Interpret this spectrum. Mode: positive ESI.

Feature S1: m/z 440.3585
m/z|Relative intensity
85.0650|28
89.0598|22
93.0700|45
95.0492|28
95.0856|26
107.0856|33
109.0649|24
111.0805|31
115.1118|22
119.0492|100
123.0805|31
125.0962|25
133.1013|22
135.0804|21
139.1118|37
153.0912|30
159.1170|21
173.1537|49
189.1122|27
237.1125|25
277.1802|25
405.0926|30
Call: Tentatively CCCCCCCCCCOCCOCCOCCOCCOCCOCCO or a related isomer (C22H46O7, [M+NH4]+). Likely class: Organooxygen compounds. A better scan would help confirm this. Confidence 0.50. Retention time: 10.2 min.
Assigned peaks: m/z 189.1122 C9H17O4+; m/z 173.1537 C10H21O2+; m/z 159.1170 C12H15+; m/z 153.0912 C9H13O2+; m/z 139.1118 C9H15O+; m/z 125.0962 C8H13O+; m/z 119.0492 C8H7O+; m/z 115.1118 C7H15O+; m/z 111.0805 C7H11O+; m/z 109.0649 C7H9O+; m/z 107.0856 C8H11+; m/z 95.0856 C7H11+; m/z 95.0492 C6H7O+; m/z 93.0700 C7H9+; m/z 89.0598 C4H9O2+; m/z 85.0650 C5H9O+
Ranked candidates for C22H46O7 [M+NH4]+: 39% CCCCCCCCCCOCCOCCOCCOCCOCCOCCO; 4% CC(C)CCCCCCCOCCOCCOCCOCCOCCOCCO; 57% not listed

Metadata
Source given for the study: environmental samples
MS platform: Q Exactive
Preparation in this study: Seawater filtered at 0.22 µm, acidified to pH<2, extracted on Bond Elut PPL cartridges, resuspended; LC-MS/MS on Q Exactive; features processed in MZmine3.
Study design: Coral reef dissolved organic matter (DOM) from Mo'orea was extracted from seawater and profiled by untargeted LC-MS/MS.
Material: seawater DOM (PPL extract)
Setting: coral reef, Mo'orea
Method: Q Exactive LC-MS/MS, PPL extract
Project: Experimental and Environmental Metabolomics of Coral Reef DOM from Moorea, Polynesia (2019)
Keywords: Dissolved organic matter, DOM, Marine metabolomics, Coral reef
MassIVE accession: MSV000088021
